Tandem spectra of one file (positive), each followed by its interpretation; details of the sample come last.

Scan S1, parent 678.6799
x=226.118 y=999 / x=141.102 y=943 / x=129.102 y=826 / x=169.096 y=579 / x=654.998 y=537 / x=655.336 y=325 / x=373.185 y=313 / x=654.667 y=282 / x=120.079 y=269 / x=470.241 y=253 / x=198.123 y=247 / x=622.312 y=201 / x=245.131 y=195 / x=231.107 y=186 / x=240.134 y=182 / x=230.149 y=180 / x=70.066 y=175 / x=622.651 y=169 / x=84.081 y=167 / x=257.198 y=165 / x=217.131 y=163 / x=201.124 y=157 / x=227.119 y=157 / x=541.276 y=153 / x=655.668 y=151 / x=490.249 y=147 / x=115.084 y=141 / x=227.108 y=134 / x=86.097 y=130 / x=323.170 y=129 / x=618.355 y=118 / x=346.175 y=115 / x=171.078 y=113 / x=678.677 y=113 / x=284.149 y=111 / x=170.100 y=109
Small ions: 141.102 C7H13N2O+, 129.102 C6H13N2O+, 86.097 C5H12N+, 84.081 C5H10N+. Observed at 4.0 min.

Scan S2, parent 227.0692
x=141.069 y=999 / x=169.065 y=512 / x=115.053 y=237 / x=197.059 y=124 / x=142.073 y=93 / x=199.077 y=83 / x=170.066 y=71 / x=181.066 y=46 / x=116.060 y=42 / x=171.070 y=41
Losses from the precursor: CH2O to 197.059, C3H2O3 to 141.069. Small ions: 141.069 C11H9+, 115.053 C9H7+. Observed at 6.6 min.

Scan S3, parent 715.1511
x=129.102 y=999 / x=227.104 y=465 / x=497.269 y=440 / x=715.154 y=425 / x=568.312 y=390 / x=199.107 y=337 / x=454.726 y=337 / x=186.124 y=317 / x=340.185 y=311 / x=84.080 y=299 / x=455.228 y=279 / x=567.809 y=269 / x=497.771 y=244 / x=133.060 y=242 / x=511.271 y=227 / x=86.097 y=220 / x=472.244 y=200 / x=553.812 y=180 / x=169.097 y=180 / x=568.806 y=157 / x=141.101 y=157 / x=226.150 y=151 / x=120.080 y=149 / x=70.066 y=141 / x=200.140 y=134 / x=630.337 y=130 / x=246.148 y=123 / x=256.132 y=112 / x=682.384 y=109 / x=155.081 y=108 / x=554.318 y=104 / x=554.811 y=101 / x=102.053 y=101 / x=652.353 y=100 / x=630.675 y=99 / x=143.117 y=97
Small ions: 120.080 C8H10N+, 84.080 C5H10N+. Observed at 4.1 min.

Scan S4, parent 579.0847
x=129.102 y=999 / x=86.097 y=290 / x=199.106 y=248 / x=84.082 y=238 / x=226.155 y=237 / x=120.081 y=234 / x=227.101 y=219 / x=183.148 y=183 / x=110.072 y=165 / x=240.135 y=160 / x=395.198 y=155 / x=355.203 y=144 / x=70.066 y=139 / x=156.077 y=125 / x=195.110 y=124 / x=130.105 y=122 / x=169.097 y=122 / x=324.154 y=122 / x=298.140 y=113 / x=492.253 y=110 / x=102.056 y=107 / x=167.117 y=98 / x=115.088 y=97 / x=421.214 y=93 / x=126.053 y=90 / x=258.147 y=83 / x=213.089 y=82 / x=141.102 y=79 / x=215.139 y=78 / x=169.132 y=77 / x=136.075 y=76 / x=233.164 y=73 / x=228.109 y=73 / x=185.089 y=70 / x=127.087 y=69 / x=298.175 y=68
Small ions: 127.087 C6H11N2O+, 120.081 C8H10N+, 70.066 C4H8N+. Observed at 3.8 min.

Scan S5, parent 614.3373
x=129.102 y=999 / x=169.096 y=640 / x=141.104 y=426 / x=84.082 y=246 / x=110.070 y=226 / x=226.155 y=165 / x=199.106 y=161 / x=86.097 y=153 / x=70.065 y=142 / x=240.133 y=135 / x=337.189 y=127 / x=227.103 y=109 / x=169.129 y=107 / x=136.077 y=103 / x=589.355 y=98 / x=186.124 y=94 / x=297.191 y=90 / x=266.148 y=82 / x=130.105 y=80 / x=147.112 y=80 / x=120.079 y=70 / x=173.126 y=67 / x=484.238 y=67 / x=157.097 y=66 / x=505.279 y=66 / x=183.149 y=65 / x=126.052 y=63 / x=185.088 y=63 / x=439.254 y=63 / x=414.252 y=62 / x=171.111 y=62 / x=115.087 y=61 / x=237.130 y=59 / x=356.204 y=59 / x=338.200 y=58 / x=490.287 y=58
Small ions: 147.112 C6H15N2O2+, 129.102 C6H13N2O+, 110.070 C5H8N3+, 86.097 C5H12N+, 70.065 C4H8N+. Observed at 3.8 min.

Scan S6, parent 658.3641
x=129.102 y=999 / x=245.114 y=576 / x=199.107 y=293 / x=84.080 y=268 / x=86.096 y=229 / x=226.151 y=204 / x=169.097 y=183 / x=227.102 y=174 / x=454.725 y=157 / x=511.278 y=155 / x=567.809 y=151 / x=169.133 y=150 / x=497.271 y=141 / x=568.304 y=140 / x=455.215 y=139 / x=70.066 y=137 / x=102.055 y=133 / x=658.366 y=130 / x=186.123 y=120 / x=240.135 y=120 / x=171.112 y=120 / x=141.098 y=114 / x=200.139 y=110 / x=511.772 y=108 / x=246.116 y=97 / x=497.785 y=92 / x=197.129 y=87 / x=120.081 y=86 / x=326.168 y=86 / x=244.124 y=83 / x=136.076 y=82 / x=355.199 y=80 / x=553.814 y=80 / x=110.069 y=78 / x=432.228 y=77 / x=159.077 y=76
Small ions: 169.133 C9H17N2O+, 129.102 C6H13N2O+, 86.096 C5H12N+, 84.080 C5H10N+, 70.066 C4H8N+. Observed at 3.9 min.

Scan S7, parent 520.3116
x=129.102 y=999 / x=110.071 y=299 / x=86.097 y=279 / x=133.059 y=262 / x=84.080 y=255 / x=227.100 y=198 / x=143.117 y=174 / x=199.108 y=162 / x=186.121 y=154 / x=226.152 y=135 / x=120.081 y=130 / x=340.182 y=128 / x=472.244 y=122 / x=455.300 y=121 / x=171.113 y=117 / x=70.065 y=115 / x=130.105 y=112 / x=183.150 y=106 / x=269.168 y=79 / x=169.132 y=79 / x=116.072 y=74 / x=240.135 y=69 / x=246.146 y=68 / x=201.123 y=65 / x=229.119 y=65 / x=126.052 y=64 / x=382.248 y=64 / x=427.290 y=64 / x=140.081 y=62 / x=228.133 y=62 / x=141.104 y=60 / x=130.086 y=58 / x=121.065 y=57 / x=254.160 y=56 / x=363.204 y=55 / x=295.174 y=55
Small ions: 121.065 C8H9O+, 120.081 C8H10N+, 86.097 C5H12N+, 84.080 C5H10N+, 70.065 C4H8N+. Observed at 3.7 min.

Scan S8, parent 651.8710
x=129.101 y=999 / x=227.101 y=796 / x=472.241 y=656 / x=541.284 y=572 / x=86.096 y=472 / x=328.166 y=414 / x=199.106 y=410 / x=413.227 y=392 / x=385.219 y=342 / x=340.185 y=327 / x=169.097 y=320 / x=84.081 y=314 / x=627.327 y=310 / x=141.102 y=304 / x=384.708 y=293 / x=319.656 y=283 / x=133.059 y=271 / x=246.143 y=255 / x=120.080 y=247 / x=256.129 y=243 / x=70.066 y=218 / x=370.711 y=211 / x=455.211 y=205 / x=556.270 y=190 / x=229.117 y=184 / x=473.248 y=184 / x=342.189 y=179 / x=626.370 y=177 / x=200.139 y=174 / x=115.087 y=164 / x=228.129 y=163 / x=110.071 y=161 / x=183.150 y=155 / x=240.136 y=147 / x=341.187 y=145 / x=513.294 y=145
Small ions: 120.080 C8H10N+, 86.096 C5H12N+, 84.081 C5H10N+. Observed at 4.1 min.

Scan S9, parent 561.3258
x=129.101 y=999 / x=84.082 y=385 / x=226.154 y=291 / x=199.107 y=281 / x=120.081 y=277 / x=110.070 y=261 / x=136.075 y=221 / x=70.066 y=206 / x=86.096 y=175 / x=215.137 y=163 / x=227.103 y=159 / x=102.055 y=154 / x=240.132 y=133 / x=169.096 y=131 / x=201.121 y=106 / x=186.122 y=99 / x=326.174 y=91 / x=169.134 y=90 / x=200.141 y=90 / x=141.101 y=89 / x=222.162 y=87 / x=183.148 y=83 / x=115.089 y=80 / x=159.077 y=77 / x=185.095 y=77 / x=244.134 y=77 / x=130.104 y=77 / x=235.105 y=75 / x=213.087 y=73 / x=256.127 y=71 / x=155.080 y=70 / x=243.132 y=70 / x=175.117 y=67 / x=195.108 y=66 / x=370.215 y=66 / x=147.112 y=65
Small ions: 147.112 C6H15N2O2+, 120.081 C8H10N+, 110.070 C5H8N3+, 102.055 C4H8NO2+, 86.096 C5H12N+. Observed at 3.8 min.

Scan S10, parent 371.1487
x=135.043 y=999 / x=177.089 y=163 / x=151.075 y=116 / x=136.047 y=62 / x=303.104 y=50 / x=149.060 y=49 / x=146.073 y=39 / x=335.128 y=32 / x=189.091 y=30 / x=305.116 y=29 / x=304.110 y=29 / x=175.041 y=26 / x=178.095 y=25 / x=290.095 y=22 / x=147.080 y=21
Tentatively Kusunokinin, COc1ccc(CC2COC(=O)C2Cc2ccc3c(c2)OCO3)cc1OC (C21H22O6, [M+H]+). Class: Furanoid lignans. Observed at 6.0 min.
Ranked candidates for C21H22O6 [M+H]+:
  Kusunokinin, COc1ccc(CC2COC(=O)C2Cc2ccc3c(c2)OCO3)cc1OC, p=67%
  COc1ccc(CC2COC(=O)C2Cc2cccc3c2OCO3)cc1OC, p=4%
  not listed, p=29%

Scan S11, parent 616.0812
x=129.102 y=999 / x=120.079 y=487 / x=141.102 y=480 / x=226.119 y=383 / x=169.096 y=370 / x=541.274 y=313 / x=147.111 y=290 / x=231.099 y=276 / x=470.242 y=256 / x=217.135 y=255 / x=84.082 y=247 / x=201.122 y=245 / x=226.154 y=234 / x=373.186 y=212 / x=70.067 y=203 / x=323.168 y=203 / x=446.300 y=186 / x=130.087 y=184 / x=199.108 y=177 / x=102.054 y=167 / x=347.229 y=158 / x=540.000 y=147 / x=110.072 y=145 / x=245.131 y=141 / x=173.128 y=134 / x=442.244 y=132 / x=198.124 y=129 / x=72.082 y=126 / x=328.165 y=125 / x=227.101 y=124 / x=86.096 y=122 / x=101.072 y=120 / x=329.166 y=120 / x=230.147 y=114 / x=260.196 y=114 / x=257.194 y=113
Small ions: 147.111 C6H15N2O2+, 130.087 C6H12NO2+, 129.102 C6H13N2O+, 120.079 C8H10N+, 102.054 C4H8NO2+. Observed at 4.1 min.

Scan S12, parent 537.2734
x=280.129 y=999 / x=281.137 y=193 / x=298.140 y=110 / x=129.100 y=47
C32H38N2NaO4+; most likely C16H19NO2 as [2M+Na]+. No structure assigned. This ion alone may not settle the call. Observed at 5.2 min.

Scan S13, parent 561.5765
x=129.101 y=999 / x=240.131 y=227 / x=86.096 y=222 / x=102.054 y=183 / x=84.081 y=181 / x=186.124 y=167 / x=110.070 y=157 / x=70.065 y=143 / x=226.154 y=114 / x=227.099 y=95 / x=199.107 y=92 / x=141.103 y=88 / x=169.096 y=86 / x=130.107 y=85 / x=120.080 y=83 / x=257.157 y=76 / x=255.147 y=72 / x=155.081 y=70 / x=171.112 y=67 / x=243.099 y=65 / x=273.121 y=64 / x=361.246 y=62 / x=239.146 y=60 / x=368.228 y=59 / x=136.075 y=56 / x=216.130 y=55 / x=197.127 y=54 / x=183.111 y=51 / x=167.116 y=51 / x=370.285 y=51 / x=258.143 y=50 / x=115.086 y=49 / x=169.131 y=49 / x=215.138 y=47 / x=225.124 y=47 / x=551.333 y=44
Small ions: 110.070 C5H8N3+, 102.054 C4H8NO2+, 86.096 C5H12N+, 84.081 C5H10N+, 70.065 C4H8N+. Observed at 3.7 min.

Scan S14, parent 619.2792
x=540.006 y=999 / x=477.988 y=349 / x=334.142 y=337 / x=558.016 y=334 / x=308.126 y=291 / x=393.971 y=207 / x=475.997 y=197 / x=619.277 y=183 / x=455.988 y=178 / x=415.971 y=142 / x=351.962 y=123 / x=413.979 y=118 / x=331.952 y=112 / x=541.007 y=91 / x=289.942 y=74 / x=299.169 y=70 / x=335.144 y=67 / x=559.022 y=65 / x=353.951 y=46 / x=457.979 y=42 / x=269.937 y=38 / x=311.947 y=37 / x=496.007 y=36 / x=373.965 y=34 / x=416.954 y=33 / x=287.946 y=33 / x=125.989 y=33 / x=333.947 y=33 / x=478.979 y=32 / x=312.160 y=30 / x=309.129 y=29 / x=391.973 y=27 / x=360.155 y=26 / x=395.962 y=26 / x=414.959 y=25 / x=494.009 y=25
Composition C36H40N2NaO6+; not identified further. This ion alone may not settle the call. Some main peaks are unassigned, so the spectrum may be mixed. Observed at 7.3 min.

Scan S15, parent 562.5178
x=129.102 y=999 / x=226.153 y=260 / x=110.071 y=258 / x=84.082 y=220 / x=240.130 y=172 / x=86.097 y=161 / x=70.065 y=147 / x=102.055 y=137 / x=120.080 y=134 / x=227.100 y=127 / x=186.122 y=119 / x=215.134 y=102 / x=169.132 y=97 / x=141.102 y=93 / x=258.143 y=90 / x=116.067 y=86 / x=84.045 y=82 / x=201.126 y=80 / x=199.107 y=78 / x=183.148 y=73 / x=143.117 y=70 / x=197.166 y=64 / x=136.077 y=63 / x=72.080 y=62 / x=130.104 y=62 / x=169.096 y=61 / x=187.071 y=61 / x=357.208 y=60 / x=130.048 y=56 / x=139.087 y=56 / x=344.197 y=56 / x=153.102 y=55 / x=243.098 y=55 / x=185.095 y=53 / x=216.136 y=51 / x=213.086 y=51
Small ions: 141.102 C7H13N2O+, 120.080 C8H10N+, 102.055 C4H8NO2+, 86.097 C5H12N+, 70.065 C4H8N+. Observed at 3.9 min.

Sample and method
Source given for the study: food metagenome
MS platform: maXis
Run details: food category: food_source_complex; extract: ethanol-water (19:1); setting: solid material, frozen; material: Turkey_light_meat_cooked_NS_as_to_skin_eaten; method: C18 reverse phase UHPLC, ESI positive, Bruker maXis impact HD
Study: GFOP - Food - Beverage - Data set 1
Keywords: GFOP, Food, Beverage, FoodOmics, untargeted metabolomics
